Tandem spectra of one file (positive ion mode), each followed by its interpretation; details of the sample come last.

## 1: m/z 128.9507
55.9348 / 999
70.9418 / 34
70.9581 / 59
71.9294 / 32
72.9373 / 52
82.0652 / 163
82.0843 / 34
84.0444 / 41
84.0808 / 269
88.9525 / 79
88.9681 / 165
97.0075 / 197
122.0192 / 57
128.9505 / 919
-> Reads as inorganic or metal-containing ion. It comes off at 2.8 min.

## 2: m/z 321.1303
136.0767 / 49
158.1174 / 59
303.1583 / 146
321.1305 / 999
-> Best ion formula, uncertain: C15H22NaO6+. This scan alone may not settle the call. It comes off at 3.1 min.

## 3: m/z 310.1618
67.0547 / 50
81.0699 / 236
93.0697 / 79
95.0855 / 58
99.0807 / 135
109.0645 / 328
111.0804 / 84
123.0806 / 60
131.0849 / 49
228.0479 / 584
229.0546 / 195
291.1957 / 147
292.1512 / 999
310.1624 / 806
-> Mass differences fit H2O to 292.1512. Ion C14H25NNaO5+, likely [M+Na]+ of C14H25NO5; structure open. Another ion of the same compound would help confirm this. It comes off at 3.1 min.

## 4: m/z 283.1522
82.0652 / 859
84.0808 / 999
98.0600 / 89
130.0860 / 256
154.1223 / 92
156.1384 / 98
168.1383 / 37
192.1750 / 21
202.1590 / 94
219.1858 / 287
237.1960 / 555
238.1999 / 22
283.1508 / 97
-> Low-mass fragments fit 98.0600 C5H8NO+, 84.0808 C5H10N+, 82.0652 C5H8N+. It comes off at 3.0 min.

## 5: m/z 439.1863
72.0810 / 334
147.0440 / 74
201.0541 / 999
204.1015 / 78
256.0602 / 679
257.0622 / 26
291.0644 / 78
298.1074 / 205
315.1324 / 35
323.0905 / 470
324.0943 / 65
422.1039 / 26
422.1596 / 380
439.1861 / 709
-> Mass differences fit NH3 to 422.1596. Peaks explained: 323.0905 C19H15O5+, 256.0602 C14H10NO4+, 201.0541 C12H9O3+. Ion C24H27N2O6+, likely [M+H]+ of C24H26N2O6; structure open. It comes off at 3.0 min.

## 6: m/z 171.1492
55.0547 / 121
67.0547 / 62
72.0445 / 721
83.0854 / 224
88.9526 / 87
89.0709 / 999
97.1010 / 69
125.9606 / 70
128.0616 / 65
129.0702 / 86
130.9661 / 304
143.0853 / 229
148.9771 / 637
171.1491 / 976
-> Main product ions: 97.1010 C7H13+, 89.0709 C3H9N2O+, 83.0854 C6H11+, 72.0445 C3H6NO+, 67.0547 C5H7+, 55.0547 C4H7+. [M+H]+ of C9H18N2O; best candidate, uncertain: 3-Cyclohexyl-1,1-dimethylurea, CN(C)C(=O)NC1CCCCC1. It comes off at 3.1 min.
Ranked candidates for C9H18N2O [M+H]+: 0.57 3-Cyclohexyl-1,1-dimethylurea, CN(C)C(=O)NC1CCCCC1; 0.43 other

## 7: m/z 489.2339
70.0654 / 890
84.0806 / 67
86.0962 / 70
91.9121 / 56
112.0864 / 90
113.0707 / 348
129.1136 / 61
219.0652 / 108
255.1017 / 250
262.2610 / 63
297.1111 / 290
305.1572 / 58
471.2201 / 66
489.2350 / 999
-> Low-mass fragments fit 113.0707 C5H9N2O+, 112.0864 C5H10N3+, 86.0962 C5H12N+, 84.0806 C5H10N+, 70.0654 C4H8N+. Formula candidates: C24H33N4O7+ (score 0.21, explains 75%). It comes off at 2.8 min.

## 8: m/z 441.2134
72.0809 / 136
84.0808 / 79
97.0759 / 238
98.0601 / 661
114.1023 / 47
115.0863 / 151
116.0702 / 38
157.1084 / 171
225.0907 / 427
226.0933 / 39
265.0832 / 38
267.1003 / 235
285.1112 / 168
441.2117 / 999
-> Main product ions: 225.0907 C15H13O2+, 98.0601 C5H8NO+, 97.0759 C5H9N2+. Ion C23H29N4O5+, likely [M+H]+ of C23H28N4O5; structure open. It comes off at 3.1 min.
Ranked candidates for C23H28N4O5 [M+H]+: 0.13 N=C(N)NCCCCNC(=O)C1c2cc(CCC(=O)O)ccc2OC1c1ccc(O)cc1 (in silico); 0.03 N=C(N)NCCCCNC(=O)C1C(c2ccc(O)cc2)C(C(=O)O)C1c1ccc(O)cc1 (in silico); 0.84 other

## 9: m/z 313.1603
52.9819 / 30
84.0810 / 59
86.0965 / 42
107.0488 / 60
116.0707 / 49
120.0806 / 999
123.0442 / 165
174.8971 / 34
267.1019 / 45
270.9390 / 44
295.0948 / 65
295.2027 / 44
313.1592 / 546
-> Formula candidates: C11H25N2O8+ (score 0.53, explains 65%). Assuming C11H25N2O8+: assigned ions: 123.0442 C7H7O2+, 120.0806 C8H10N+, 107.0488 C7H7O+, 84.0810 C5H10N+. It comes off at 2.9 min.

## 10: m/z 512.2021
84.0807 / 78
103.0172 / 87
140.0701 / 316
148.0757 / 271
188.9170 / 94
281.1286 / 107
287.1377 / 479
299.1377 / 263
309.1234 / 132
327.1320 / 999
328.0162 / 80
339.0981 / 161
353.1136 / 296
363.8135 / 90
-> Mass differences fit C8H13NO5 to 309.1234. Assigned ions: 353.1136 C19H17N2O5+, 327.1320 C18H19N2O4+, 299.1377 C17H19N2O3+, 287.1377 C16H19N2O3+, 148.0757 C9H10NO+, 140.0701 C7H10NO2+. Best ion formula, uncertain: C26H30N3O8+. It comes off at 2.9 min.

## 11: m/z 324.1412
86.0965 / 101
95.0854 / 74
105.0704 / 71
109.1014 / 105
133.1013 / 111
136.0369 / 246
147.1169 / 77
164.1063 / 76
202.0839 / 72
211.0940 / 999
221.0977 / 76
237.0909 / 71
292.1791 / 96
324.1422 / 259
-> Main product ions: 211.0940 C9H16NaO4+, 136.0369 C5H7NNaO2+, 133.1013 C10H13+. Best ion formula, uncertain: C14H23NNaO6+. It comes off at 3.1 min.

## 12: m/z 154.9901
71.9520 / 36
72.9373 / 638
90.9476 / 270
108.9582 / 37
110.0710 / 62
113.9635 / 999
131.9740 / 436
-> Reads as inorganic or metal-containing ion. It comes off at 3.1 min.

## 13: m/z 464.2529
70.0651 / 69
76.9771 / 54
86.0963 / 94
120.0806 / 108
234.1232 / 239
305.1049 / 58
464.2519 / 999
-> Ion C25H35N3NaO4+, likely [M+Na]+ of C25H35N3O4; structure open. Another ion of the same compound would help confirm this. It comes off at 2.8 min.

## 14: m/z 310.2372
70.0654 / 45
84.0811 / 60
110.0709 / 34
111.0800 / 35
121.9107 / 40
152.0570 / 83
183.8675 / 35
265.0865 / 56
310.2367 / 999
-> Ion formula C18H32NO3+; adduct and structure open. This scan alone may not settle the call. It comes off at 2.9 min.

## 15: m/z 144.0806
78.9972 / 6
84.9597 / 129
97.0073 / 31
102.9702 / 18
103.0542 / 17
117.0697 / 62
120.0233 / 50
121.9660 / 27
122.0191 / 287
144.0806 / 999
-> Mass differences fit HCN to 117.0697. Ion formula C10H10N+; adduct and structure open. Another ion of the same compound would help confirm this. It comes off at 3.2 min.

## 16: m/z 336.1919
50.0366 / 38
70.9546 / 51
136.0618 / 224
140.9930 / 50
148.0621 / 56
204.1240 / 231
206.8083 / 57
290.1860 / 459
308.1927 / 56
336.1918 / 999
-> Mass differences fit CH2O2 to 290.1860. Best ion formula, uncertain: C17H26N3O4+. This scan alone may not settle the call. It comes off at 2.9 min.

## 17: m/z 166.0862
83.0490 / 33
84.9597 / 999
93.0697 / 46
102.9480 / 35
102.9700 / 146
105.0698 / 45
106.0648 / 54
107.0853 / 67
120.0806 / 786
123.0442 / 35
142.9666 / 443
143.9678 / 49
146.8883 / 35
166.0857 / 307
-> Mass differences fit CH2O2 to 120.0806. Assigned ions: 120.0806 C8H10N+, 107.0853 C8H11+, 106.0648 C7H8N+, 93.0697 C7H9+. Ion formula C9H12NO2+; adduct and structure open. Some main peaks are unassigned, so the spectrum may be mixed. It comes off at 3.1 min.

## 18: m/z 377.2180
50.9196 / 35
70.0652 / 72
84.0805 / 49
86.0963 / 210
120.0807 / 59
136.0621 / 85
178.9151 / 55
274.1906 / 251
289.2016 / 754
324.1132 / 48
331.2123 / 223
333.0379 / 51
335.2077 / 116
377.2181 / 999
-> Mass differences fit C2H2O to 335.2077, CH2O2 to 331.2123. Formula candidates: C19H29N4O4+ (score 0.68, explains 74%). The first would be C19H28N4O4 as [M+H]+. Assuming C19H29N4O4+: fragment formulas: 289.2016 C16H25N4O+, 274.1906 C16H24N3O+. It comes off at 2.9 min.

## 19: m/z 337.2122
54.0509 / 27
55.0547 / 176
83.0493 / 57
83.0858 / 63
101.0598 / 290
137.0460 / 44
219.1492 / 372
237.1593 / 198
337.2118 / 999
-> Best ion formula, uncertain: C18H29N2O4+. This scan alone may not settle the call. It comes off at 3.0 min.

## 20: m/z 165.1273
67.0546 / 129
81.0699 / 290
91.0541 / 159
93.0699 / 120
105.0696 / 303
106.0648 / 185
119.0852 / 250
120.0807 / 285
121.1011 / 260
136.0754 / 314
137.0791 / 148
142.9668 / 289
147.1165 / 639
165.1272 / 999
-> Mass differences fit H2O to 147.1165, C2H6O to 119.0852. Low-mass fragments fit 147.1165 C11H15+, 121.1011 C9H13+, 120.0807 C8H10N+, 105.0696 C8H9+, 81.0699 C6H9+. It comes off at 3.1 min.

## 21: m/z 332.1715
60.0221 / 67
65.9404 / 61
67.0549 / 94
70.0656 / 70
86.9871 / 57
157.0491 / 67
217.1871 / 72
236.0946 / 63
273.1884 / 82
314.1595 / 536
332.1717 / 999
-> Formula candidates: C15H26NO7+ (score 0.58, explains 50%). The first would be C15H25NO7 as [M+H]+. Assuming C15H26NO7+: peaks explained: 314.1595 C15H24NO6+, 157.0491 C7H9O4+, 70.0656 C4H8N+, 67.0549 C5H7+. It comes off at 2.9 min.

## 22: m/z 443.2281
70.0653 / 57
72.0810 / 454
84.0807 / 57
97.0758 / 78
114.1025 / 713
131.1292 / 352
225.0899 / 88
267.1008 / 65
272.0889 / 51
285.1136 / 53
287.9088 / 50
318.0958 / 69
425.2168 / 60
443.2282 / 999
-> Assigned ions: 225.0899 C15H13O2+, 131.1292 C5H15N4+, 114.1025 C5H12N3+, 72.0810 C4H10N+. Ion C23H31N4O5+, likely [M+H]+ of C23H30N4O5; structure open. It comes off at 3.1 min.

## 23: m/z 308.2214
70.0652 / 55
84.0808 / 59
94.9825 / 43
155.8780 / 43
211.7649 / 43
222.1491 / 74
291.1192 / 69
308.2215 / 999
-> Fragment formulas: 222.1491 C13H20NO2+, 84.0808 C5H10N+, 70.0652 C4H8N+. Best ion formula, uncertain: C18H30NO3+. It comes off at 2.8 min.

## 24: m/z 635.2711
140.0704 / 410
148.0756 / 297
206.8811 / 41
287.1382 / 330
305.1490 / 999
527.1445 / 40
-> Ion C31H41N2O12+, likely [M+H]+ of C31H40N2O12; structure open. What was isolated is the M+2 isotope of that ion. It comes off at 3.1 min.

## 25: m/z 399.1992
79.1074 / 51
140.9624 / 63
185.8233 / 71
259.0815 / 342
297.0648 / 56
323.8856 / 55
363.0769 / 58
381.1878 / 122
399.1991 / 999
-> Mass differences fit H2O to 381.1878. Formula candidates: C18H32NaO8+ (score 0.14, explains 39%). It comes off at 3.0 min.

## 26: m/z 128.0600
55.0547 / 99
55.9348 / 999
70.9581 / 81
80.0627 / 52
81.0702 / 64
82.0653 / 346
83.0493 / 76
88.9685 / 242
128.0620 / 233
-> Low-mass fragments fit 83.0493 C5H7O+, 82.0653 C5H8N+, 55.0547 C4H7+. It comes off at 3.0 min.

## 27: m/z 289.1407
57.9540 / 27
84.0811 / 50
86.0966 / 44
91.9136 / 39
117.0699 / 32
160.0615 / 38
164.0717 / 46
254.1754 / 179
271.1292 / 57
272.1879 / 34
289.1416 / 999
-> Mass differences fit H2O to 271.1292. Low-mass fragments fit 117.0699 C9H9+, 86.0966 C5H12N+, 84.0811 C5H10N+. It comes off at 3.0 min.

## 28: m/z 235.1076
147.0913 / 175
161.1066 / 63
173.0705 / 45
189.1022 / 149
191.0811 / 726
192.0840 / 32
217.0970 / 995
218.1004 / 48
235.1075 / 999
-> Mass differences fit H2O to 217.0970, CH2O2 to 189.1022. Fragment formulas: 217.0970 C12H13N2O2+, 191.0811 C10H11N2O2+, 189.1022 C11H13N2O+, 173.0705 C10H9N2O+, 161.1066 C10H13N2+, 147.0913 C9H11N2+. [M+H]+ of C12H14N2O3; best candidate, uncertain: 4-(2-hydroxyethyl)-6,7-dimethyl-1H-quinoxaline-2,3-dione, Cc1cc2[nH]c(=O)c(=O)n(CCO)c2cc1C. It comes off at 2.9 min.
Ranked candidates for C12H14N2O3 [M+H]+: 0.56 4-(2-hydroxyethyl)-6,7-dimethyl-1H-quinoxaline-2,3-dione, Cc1cc2[nH]c(=O)c(=O)n(CCO)c2cc1C; 0.44 other

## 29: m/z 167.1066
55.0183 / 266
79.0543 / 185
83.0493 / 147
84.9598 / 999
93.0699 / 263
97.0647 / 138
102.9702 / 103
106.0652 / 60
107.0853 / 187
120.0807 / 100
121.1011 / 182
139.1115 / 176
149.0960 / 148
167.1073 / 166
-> Mass differences fit H2O to 149.0960, CO to 139.1115, CH2O2 to 121.1011, C2H4O2 to 107.0853. Fragment formulas: 107.0853 C8H11+, 93.0699 C7H9+, 79.0543 C6H7+, 55.0183 C3H3O+. Ion formula C10H15O2+; adduct and structure open. It comes off at 3.1 min.

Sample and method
Organism: Mus musculus
Instrument: Q Exactive
Material: stool
Extract: methanol-water (1:1)
Treatment: BBS (control)
Method: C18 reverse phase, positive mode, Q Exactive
Strain: C57BL/6N
Time: pre sleep deprivation
Latitude and longitude as deposited: 42.06 N, 87.67 W
Sleep: ad libitum
Title: ONR Primary - Stool
Repository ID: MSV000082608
